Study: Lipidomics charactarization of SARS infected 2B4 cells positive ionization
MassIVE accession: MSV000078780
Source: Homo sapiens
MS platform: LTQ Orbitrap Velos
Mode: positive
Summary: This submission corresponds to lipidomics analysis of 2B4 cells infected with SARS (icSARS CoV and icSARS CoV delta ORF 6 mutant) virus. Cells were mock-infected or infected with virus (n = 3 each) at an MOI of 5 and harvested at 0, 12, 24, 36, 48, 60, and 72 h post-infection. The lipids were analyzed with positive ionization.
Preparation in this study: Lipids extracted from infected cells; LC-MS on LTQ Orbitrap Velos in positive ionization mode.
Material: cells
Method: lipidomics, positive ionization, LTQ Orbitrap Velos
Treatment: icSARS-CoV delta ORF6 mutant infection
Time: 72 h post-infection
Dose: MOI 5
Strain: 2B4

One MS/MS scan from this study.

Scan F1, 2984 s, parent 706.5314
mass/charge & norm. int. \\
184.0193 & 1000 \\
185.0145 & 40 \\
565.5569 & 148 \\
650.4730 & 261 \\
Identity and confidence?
Tentative formulas, best first: C38H77NO8P+, score 0.19. Precursor loses C4H8 to 650.4730.
